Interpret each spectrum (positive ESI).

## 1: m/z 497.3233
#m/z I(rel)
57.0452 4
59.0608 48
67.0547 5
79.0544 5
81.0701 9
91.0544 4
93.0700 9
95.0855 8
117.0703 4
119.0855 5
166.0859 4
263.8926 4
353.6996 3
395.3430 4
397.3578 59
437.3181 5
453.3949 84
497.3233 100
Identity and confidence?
Tentative composition C29H46NaO5+. A better scan would help confirm this. Some main peaks are unassigned, so the spectrum may be mixed. Retention 7.6 min.

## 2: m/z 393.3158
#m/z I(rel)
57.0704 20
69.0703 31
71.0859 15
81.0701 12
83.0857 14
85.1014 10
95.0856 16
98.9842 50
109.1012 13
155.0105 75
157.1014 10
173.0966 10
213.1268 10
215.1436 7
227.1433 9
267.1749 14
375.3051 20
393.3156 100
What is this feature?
The ion is C28H41O+. A better scan would help confirm this. Retention 7.7 min.
Peak formulas, by exact mass: m/z 393.3156 precursor; m/z 375.3051 C28H39+ (loss of H2O); m/z 267.1749 C19H23O+ (loss of C9H18); m/z 227.1433 C16H19O+ (loss of C12H22); m/z 215.1436 C15H19O+ (loss of C13H22); m/z 213.1268 C15H17O+ (loss of C13H24); m/z 173.0966 C12H13O+; m/z 157.1014 C12H13+; m/z 109.1012 C8H13+; m/z 95.0856 C7H11+; m/z 85.1014 C6H13+; m/z 83.0857 C6H11+; m/z 81.0701 C6H9+; m/z 71.0859 C5H11+; m/z 69.0703 C5H9+; m/z 57.0704 C4H9+

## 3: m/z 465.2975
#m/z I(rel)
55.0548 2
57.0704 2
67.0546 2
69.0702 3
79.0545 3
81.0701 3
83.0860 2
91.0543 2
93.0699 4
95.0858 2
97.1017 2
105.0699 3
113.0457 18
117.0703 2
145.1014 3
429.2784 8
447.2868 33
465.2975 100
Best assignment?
Tentative composition C28H42NaO4+. This ion alone may not settle the call. Retention 7.7 min.
Peak formulas, by exact mass: m/z 465.2975 precursor; m/z 447.2868 C28H40NaO3+ (loss of H2O); m/z 145.1014 C11H13+; m/z 117.0703 C9H9+; m/z 105.0699 C8H9+; m/z 97.1017 C7H13+; m/z 95.0858 C7H11+; m/z 93.0699 C7H9+; m/z 91.0543 C7H7+; m/z 83.0860 C6H11+; m/z 81.0701 C6H9+; m/z 79.0545 C6H7+; m/z 69.0702 C5H9+; m/z 67.0546 C5H7+; m/z 57.0704 C4H9+; m/z 55.0548 C4H7+

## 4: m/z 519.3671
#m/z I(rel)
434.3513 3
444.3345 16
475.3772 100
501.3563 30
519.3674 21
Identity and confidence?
Losses from the precursor: H2O to 501.3563, CO2 to 475.3772, C2H5NO2 to 444.3345. Ranked ion formulas (unconfirmed): C30H48N4NaO2+, score 0.30. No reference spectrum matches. Retention 7.7 min.

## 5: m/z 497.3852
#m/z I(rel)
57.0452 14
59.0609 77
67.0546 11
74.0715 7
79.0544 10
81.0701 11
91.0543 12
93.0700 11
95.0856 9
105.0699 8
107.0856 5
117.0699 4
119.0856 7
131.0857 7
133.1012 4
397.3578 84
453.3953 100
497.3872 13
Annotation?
Losses from the precursor: CO2 to 453.3953. By mass alone: 131.0857 C10H11+, 119.0856 C9H11+, 105.0699 C8H9+, 95.0856 C7H11+, 93.0700 C7H9+, 91.0543 C7H7+, 81.0701 C6H9+, 79.0544 C6H7+, 74.0715 C2H8N3+, 67.0546 C5H7+, 59.0609 C2H7N2+, 57.0452 C2H5N2+. Ranked ion formulas (unconfirmed): C30H49N4O2+, score 0.41. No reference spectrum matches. Retention 7.7 min.

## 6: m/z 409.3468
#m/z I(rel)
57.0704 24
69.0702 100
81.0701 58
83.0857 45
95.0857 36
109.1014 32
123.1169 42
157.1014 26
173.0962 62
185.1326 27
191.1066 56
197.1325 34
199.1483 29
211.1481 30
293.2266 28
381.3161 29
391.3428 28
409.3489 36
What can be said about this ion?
Tentative composition C29H45O+. Retention 7.7 min.
Peak formulas, by exact mass: m/z 409.3489 precursor; m/z 381.3161 C27H41O+ (loss of C2H4); m/z 293.2266 C22H29+ (loss of C7H16O); m/z 211.1481 C16H19+ (loss of C13H26O); m/z 199.1483 C15H19+; m/z 197.1325 C15H17+; m/z 185.1326 C14H17+; m/z 173.0962 C12H13O+; m/z 157.1014 C12H13+; m/z 123.1169 C9H15+; m/z 109.1014 C8H13+; m/z 95.0857 C7H11+; m/z 83.0857 C6H11+; m/z 81.0701 C6H9+; m/z 69.0702 C5H9+; m/z 57.0704 C4H9+

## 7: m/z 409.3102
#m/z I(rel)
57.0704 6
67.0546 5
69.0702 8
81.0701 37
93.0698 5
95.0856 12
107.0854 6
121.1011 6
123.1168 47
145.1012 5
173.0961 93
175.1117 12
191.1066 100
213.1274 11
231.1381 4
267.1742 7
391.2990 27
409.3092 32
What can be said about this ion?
The ion is C28H41O2+. A better scan would help confirm this. Retention 7.7 min.
Peak formulas, by exact mass: m/z 409.3092 precursor; m/z 391.2990 C28H39O+ (loss of H2O); m/z 267.1742 C19H23O+ (loss of C9H18O); m/z 231.1381 C15H19O2+ (loss of C13H22); m/z 213.1274 C15H17O+ (loss of C13H24O); m/z 191.1066 C12H15O2+; m/z 175.1117 C12H15O+; m/z 173.0961 C12H13O+; m/z 145.1012 C11H13+; m/z 123.1168 C9H15+; m/z 107.0854 C8H11+; m/z 95.0856 C7H11+; m/z 93.0698 C7H9+; m/z 81.0701 C6H9+; m/z 69.0702 C5H9+; m/z 67.0546 C5H7+; m/z 57.0704 C4H9+

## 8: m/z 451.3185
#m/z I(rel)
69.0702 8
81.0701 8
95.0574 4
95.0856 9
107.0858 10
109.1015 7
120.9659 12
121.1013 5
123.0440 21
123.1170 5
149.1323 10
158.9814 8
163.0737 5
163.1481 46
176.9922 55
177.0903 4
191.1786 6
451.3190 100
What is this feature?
By mass alone: 163.1481 C12H19+, 149.1323 C11H17+, 123.1170 C9H15+, 123.0440 C7H7O2+, 109.1015 C8H13+, 107.0858 C8H11+, 95.0856 C7H11+, 81.0701 C6H9+, 69.0702 C5H9+. Formula: undetermined. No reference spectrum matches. Retention 7.8 min.

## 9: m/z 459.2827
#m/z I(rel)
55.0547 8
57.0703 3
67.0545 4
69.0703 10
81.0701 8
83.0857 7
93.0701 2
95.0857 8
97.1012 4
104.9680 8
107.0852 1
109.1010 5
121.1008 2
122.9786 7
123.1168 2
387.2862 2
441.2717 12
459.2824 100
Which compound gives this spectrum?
Tentative composition C22H45NaO6P+. This ion alone may not settle the call. Retention 7.8 min.
Peak formulas, by exact mass: m/z 459.2824 precursor; m/z 123.1168 C9H15+; m/z 109.1010 C8H13+; m/z 107.0852 C8H11+; m/z 97.1012 C7H13+; m/z 95.0857 C7H11+; m/z 93.0701 C7H9+; m/z 83.0857 C6H11+; m/z 81.0701 C6H9+; m/z 69.0703 C5H9+; m/z 67.0545 C5H7+; m/z 57.0703 C4H9+; m/z 55.0547 C4H7+

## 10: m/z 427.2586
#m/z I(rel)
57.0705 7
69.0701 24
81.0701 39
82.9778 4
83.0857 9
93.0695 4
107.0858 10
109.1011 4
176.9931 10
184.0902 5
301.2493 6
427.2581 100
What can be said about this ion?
Ranked ion formulas (unconfirmed): C25H35N2O4+, score 0.55. The first would be C25H34N2O4 as [M+H]+. If C25H35N2O4+: main product ions: 109.1011 C8H13+, 107.0858 C8H11+, 93.0695 C7H9+, 83.0857 C6H11+, 81.0701 C6H9+, 69.0701 C5H9+, 57.0705 C4H9+. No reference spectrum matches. Retention 7.8 min.

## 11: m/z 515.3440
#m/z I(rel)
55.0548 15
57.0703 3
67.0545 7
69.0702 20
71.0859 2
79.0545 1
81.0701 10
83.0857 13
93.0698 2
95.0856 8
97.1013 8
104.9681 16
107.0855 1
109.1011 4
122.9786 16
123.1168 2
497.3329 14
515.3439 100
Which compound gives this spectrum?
Losses from the precursor: H2O to 497.3329. By mass alone: 123.1168 C9H15+, 109.1011 C8H13+, 107.0855 C8H11+, 97.1013 C7H13+, 95.0856 C7H11+, 93.0698 C7H9+, 83.0857 C6H11+, 81.0701 C6H9+, 79.0545 C6H7+, 71.0859 C5H11+, 69.0702 C5H9+, 67.0545 C5H7+, 57.0703 C4H9+, 55.0548 C4H7+. Formula: undetermined. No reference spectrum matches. Retention 7.8 min.

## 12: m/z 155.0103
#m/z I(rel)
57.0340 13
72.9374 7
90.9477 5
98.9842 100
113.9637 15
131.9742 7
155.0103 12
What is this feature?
The ion is C3H8O5P+. Retention 7.9 min.
Peak formulas, by exact mass: m/z 155.0103 precursor; m/z 98.9842 H4O4P+ (loss of C3H4O); m/z 57.0340 C3H5O+ (loss of H3PO4)
Ranked candidates: Glycerol 3-phosphate, O=P(O)(O)OCC(O)CO as [M+H-H2O]+ 30%; glycerol 1,2-cyclic phosphate, O=P1(O)OCC(CO)O1 as [M+H]+ 4%; something else 66%

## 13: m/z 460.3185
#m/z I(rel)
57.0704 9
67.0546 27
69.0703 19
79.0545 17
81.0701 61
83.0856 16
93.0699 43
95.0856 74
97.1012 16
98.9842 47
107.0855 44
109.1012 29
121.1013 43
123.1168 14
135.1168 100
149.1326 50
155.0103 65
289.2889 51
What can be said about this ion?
By mass alone: 149.1326 C11H17+, 135.1168 C10H15+, 123.1168 C9H15+, 109.1012 C8H13+, 107.0855 C8H11+, 97.1012 C7H13+, 95.0856 C7H11+, 93.0699 C7H9+, 83.0856 C6H11+, 81.0701 C6H9+, 79.0545 C6H7+, 69.0703 C5H9+, 67.0546 C5H7+, 57.0704 C4H9+. Ranked ion formulas (unconfirmed): C24H47NO5P+, score 0.39. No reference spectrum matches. Retention 7.9 min.

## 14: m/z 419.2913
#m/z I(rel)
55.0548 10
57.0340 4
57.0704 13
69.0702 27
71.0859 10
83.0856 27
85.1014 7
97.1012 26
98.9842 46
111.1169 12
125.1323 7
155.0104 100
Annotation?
Tentative composition C27H40NaO2+. This ion alone may not settle the call. Retention 7.9 min.
Peak formulas, by exact mass: m/z 125.1323 C9H17+; m/z 111.1169 C8H15+; m/z 97.1012 C7H13+; m/z 85.1014 C6H13+; m/z 83.0856 C6H11+; m/z 71.0859 C5H11+; m/z 69.0702 C5H9+; m/z 57.0704 C4H9+; m/z 57.0340 C3H5O+; m/z 55.0548 C4H7+

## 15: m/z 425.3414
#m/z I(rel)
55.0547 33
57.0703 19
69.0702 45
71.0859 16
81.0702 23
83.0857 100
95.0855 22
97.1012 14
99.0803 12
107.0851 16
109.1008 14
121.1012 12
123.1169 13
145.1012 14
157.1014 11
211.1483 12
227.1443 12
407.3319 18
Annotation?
Likely stigmasta-4,22-diene-3,6-dione, CCC(C=CC(C)C1CCC2C3CC(=O)C4=CC(=O)CCC4(C)C3CCC12C)C(C)C (C29H44O2, [M+H]+). Class: Steroids and steroid derivatives. Retention 7.9 min.
Peak formulas, by exact mass: m/z 407.3319 C29H43O+ (loss of H2O); m/z 211.1483 C16H19+; m/z 157.1014 C12H13+; m/z 145.1012 C11H13+; m/z 123.1169 C9H15+; m/z 109.1008 C8H13+; m/z 107.0851 C8H11+; m/z 99.0803 C6H11O+; m/z 97.1012 C7H13+; m/z 95.0855 C7H11+; m/z 83.0857 C6H11+; m/z 81.0702 C6H9+; m/z 71.0859 C5H11+; m/z 69.0702 C5H9+; m/z 57.0703 C4H9+; m/z 55.0547 C4H7+
Ranked candidates for C29H44O2 [M+H]+: stigmasta-4,22-diene-3,6-dione, CCC(C=CC(C)C1CCC2C3CC(=O)C4=CC(=O)CCC4(C)C3CCC12C)C(C)C 72%; something else 28%

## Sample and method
Source given for the study: environmental samples
Mass spectrometer: Q Exactive
This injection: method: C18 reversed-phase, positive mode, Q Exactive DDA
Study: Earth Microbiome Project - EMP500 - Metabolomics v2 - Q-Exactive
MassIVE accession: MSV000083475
